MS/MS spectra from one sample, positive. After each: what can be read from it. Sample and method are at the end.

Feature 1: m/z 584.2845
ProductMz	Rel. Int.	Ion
105.0333	12	C7H5O+
107.0870	8	C8H11+
121.0991	8
135.0816	8	C9H11O+
149.0957	7	C10H13O+
159.0814	8	C11H11O+
161.0947	6
173.0955	12	C12H13O+
189.1219	8
191.1058	11
199.1171	8
209.1311	7
211.1126	10	C15H15O+
213.1268	8
225.1254	8
227.1388	6	C14H20NaO+
237.1261	6
249.1631	16
255.1348	10
267.1733	27
277.1560	21
285.1849	15
295.1682	100
296.1659	8	C19H22NO2+
313.1797	71
314.1792	8	C12H28NO8+
417.2035	8
427.2089	13
Assignment: Tentative composition C30H43NNaO9+. Another ion of the same compound would help confirm this. It comes off at 369 s.

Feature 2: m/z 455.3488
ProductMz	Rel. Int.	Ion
109.1008	10	C8H13+
121.0996	4
135.1197	4
147.1144	5
159.1195	5
163.1139	4
165.1231	6
173.1301	5	C13H17+
184.0751	7
205.1604	5	C14H21O+
213.1615	6	C16H21+
231.1738	12	C16H23O+
235.1707	5	C15H23O2+
247.1649	5
249.1845	5	C16H25O2+
397.3085	9	C27H41O2+ (C3H6O lost)
401.3048	9	C26H41O3+ (C4H6 lost)
419.3224	15
421.3047	6	C29H41O2+ (CH6O lost)
421.3188	5
421.3323	5
437.2720	10
437.3375	41	C30H45O2+ (H2O lost)
438.3399	11
439.2793	10
439.3233	11	C29H43O3+ (CH4 lost)
439.3477	9
455.3470	100	C30H47O3+ precursor
Assignment: Tentative composition C30H47O3+. It comes off at 370 s.

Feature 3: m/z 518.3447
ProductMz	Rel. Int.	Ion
88.0745	8
95.0864	8	C7H11+
119.0825	5
123.1155	6
137.1353	7
175.1484	8	C13H19+
187.1514	6
201.1281	5	C14H17O+
205.1185	6
209.1523	6	C13H21O2+
219.1750	5	C15H23O+
233.1502	5
251.1715	6
251.1987	22	C16H27O2+
423.2789	6
437.3059	18	C29H41O3+ (CH7NO3 lost)
440.3686	5
441.3118	9
455.3157	17	C29H43O4+ (CH5NO2 lost)
465.3001	29	C30H41O4+ (2 H2O + NH3 lost)
466.3095	8
483.3089	85	C30H43O5+ (H2O + NH3 lost)
484.3076	13	C29H42NO5+ (CH6O lost)
500.2941	10
500.3224	9
501.3206	100	C30H45O6+ (NH3 lost)
502.3238	14
518.3480	50	C30H48NO6+ precursor
Assignment: Likely formula C30H44O6 ([M+NH4]+, ion C30H48NO6+). This scan alone may not settle the call. It comes off at 374 s.

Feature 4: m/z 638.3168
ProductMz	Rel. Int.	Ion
147.0830	15
161.0945	41	C11H13O+
173.0927	16
177.0892	20	C11H13O2+
187.1097	17	C13H15O+
196.1258	14
197.1313	21	C15H17+
199.1092	14	C14H15O+
201.1257	23	C14H17O+
213.1267	14	C15H17O+
225.1279	27	C16H17O+
229.1246	17	C15H17O2+
229.1548	19
239.1424	21	C17H19O+
249.1632	17	C19H21+
257.1927	18
267.1748	100	C19H23O+
277.1585	15	C20H21O+
285.1851	50	C19H25O2+
295.1669	77	C20H23O2+
313.1772	93	C20H25O3+
331.1893	19	C20H27O4+
355.1863	14	C22H27O4+
373.1923	24
415.2029	14
489.2466	88	C27H37O8+
490.2539	24	C30H36NO5+
561.2631	37	C30H41O10+ (C2H7NO2 lost)
Assignment: Tentative composition C32H48NO12+. Another ion of the same compound would help confirm this. It comes off at 378 s.

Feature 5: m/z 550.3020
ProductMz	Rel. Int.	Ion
83.0489	8	C5H7O+
149.0959	7	C10H13O+
187.1115	16	C13H15O+
189.1263	4	C13H17O+
201.1268	6	C14H17O+
213.1261	3
215.1430	4	C15H19O+
225.1262	6	C16H17O+
227.1411	4
229.1218	6	C15H17O2+
229.1577	14	C16H21O+
239.1766	3
243.1362	3
257.1514	5	C17H21O2+
257.1891	5	C18H25O+
267.1734	16	C19H23O+
277.1550	5	C20H21O+
285.1835	17	C19H25O2+
295.1678	15	C20H23O2+
313.1791	30	C20H25O3+
314.1824	3
331.1888	9	C20H27O4+
373.1991	21	C22H29O5+
433.2217	100	C24H33O7+
434.2220	17
473.2527	17	C27H37O7+ (C2H7NO2 lost)
474.2549	3
515.2632	12	C29H39O8+ (H2O + NH3 lost)
Assignment: Tentatively CC=C(C)C(=O)OC1C(C)=CC23OC2(CC(C)C3OC(C)=O)C(=O)C(C)C(OC(C)=O)C2C(C1O)C2(C)C or a related isomer (C29H40O9, [M+NH4]+). Likely class: Prenol lipids. It comes off at 379 s.

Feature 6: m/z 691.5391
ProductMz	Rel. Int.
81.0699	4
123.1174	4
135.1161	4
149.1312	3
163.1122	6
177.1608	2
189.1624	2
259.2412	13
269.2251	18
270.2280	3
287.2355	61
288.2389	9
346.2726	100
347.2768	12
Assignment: Possibly a dimer of the ion at 346.2726. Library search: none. Tentative formulas, best first: C37H76N2O7P+ (score 0.09, explains 100%). It comes off at 380 s.

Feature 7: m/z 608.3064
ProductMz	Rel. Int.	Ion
95.0462	11
109.0661	13	C7H9O+
123.0783	14	C8H11O+
143.0867	11	C11H11+
145.1113	18
153.0889	11	C9H13O2+
159.0624	11
161.0968	19	C11H13O+
161.1334	15
163.1116	15	C11H15O+
169.1042	11
183.1137	13
209.1263	21
225.1236	13
229.1568	14	C16H21O+
239.1406	14	C17H19O+
243.1379	11	C16H19O2+
253.1580	17	C18H21O+
267.1716	56	C19H23O+
277.1529	21
285.1838	23	C19H25O2+
295.1672	62	C20H23O2+
313.1776	52	C20H25O3+
331.1948	12
355.1902	24	C22H27O4+
373.2045	15
475.2283	100	C26H35O8+
476.2301	28
Assignment: Tentative composition C31H46NO11+. It comes off at 382 s.

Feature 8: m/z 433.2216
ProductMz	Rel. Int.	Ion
121.1009	17
133.0996	14	C10H13+
149.0957	19	C10H13O+
173.1304	18	C13H17+
189.1245	16
201.1266	15	C14H17O+
229.1603	17	C16H21O+
239.1776	13	C18H23+
267.1741	34	C19H23O+
285.1824	28	C19H25O2+
287.2359	36	C20H31O+
295.1665	25	C20H23O2+
313.1775	72	C20H25O3+
331.1853	15
346.2743	53
373.1988	56	C22H29O5+ (C2H4O2 lost)
381.2895	14
381.3046	15
397.2779	25
397.3080	36
398.3089	13
399.2857	26
399.3242	21
415.2795	32
415.3171	38
417.2940	23
417.3371	30
433.2224	100	C24H33O7+ precursor
Assignment: Tentative composition C24H33O7+. It comes off at 382 s.

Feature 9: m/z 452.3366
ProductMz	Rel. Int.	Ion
147.1167	2
188.1135	3
193.1212	6	C12H17O2+
195.1348	2
207.1389	4
221.1508	3
223.1690	10	C14H23O2+
224.1721	2
237.1827	2
261.1829	4
357.2751	4
371.2972	2
381.2784	6	C26H37O2+ (H9NO3 lost)
382.2732	2
399.2891	22	C26H39O3+ (2 H2O + NH3 lost)
400.2876	3
417.2979	44	C26H41O4+ (H2O + NH3 lost)
418.3000	7
434.2953	3
435.3089	100	C26H43O5+ (NH3 lost)
436.3104	16
452.3350	5	C26H46NO5+ precursor
Assignment: Tentative composition C26H46NO5+. It comes off at 388 s.

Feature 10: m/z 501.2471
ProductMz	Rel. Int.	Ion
149.0974	16	C10H13O+
159.0831	18
161.0956	35	C11H13O+
163.0736	16	C10H11O2+
173.0965	25	C12H13O+
189.1257	23	C13H17O+
197.1283	21
211.1474	24	C16H19+
225.1281	24	C16H17O+
227.1435	20	C16H19O+
239.1777	18	C18H23+
255.1354	17	C17H19O2+
267.1713	55	C19H23O+
277.1546	24
285.1803	19
295.1670	87	C20H23O2+
313.1785	65	C20H25O3+
355.1892	41	C22H27O4+
373.2012	24	C22H29O5+
437.3084	19
465.2694	19
465.3028	37
466.3075	20
467.3170	65
483.3145	82
484.3146	33
485.3250	100
501.2483	94	C28H37O8+ precursor
Assignment: Tentative composition C28H37O8+. This scan alone may not settle the call. It comes off at 390 s.

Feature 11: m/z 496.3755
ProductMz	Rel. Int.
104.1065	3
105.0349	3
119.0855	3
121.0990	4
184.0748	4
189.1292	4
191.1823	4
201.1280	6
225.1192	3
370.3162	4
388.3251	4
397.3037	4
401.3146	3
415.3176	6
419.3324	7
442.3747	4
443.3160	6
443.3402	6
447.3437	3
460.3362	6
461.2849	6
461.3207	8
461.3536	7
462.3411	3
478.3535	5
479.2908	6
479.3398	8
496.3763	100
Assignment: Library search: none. Formula: undetermined. Small ions: 104.1065 C5H14NO+. It comes off at 394 s.

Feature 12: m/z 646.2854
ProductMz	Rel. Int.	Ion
105.0338	30	C7H5O+
107.0840	8	C8H11+
121.1034	10
159.0783	9	C11H11O+
173.0944	9	C12H13O+
179.0790	9
193.0968	9
227.1396	7
239.0977	13
251.1389	10
265.1590	11	C19H21O+
269.1458	13
281.1558	12
283.1663	15	C19H23O2+
293.1533	19	C20H21O2+
299.1584	12
311.1587	17
327.1596	12	C20H23O4+
345.1626	8	C27H21+
371.1832	14	C22H27O5+
387.1862	7	C15H31O11+
447.2009	9	C24H31O8+
507.2182	100	C26H35O10+
508.2220	10
569.2356	80	C31H37O10+ (C2H7NO2 lost)
570.2444	13
593.3717	8
611.3988	9
Assignment: Tentative composition C33H44NO12+. It comes off at 394 s.

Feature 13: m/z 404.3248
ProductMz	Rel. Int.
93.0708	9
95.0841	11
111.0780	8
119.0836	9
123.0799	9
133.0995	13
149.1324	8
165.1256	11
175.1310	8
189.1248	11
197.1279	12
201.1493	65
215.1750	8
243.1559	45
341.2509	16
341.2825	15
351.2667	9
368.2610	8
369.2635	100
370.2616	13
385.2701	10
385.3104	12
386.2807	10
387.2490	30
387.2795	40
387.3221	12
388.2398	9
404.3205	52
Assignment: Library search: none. Formula: undetermined. Small ions: 93.0708 C7H9+. It comes off at 399 s.

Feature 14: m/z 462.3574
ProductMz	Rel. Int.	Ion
95.0850	7	C7H11+
135.1165	7
191.1788	8
207.1707	6
267.1715	7
381.3108	6	C27H41O+ (CH7NO3 lost)
385.2687	7	C25H37O3+ (C3H11NO lost)
399.3189	6
409.3082	29	C28H41O2+ (2 H2O + NH3 lost)
410.3092	11
415.3507	11
416.3601	8
425.3362	7
426.3045	7
426.3132	7
426.3409	7	C28H44NO2+ (2 H2O lost)
427.2784	30
427.3170	84	C28H43O3+ (H2O + NH3 lost)
428.2817	8
428.3185	12
443.3143	7
443.3520	14
444.3160	14
444.3465	17	C28H46NO3+ (H2O lost)
445.2914	70
445.3275	100	C28H45O4+ (NH3 lost)
446.2952	14
446.3347	18
Assignment: Tentative composition C28H48NO4+. It comes off at 401 s.

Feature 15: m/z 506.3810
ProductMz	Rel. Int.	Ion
107.0849	5	C8H11+
109.1015	7	C8H13+
133.1001	4	C10H13+
135.1151	6
145.1004	4
147.1149	6	C11H15+
173.1337	4	C13H17+
205.1573	4
247.1670	5	C16H23O2+
265.1798	4	C16H25O3+
411.2837	7	C27H39O3+ (C3H13NO2 lost)
413.2995	4
425.3354	7
429.2961	11	C27H41O4+ (C3H11NO lost)
435.3244	13	C30H43O2+ (H9NO3 lost)
437.3361	11
443.3131	5	C28H43O4+ (C2H9NO lost)
443.3478	8	C29H47O3+ (CH5NO2 lost)
453.3318	38	C30H45O3+ (2 H2O + NH3 lost)
454.3446	6
455.3504	13
470.3299	13
471.3420	86	C30H47O4+ (H2O + NH3 lost)
472.3438	18
487.3317	6
488.3391	18
489.3548	100	C30H49O5+ (NH3 lost)
490.3520	17	C29H48NO5+ (CH4 lost)
Assignment: Tentative composition C30H52NO5+. It comes off at 402 s.

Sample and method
Source given for the study: eudicotyledons
Instrument: Maxis II q-TOF
Preparation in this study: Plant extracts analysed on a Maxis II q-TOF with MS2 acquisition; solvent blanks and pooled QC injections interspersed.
Project: Various plant parts
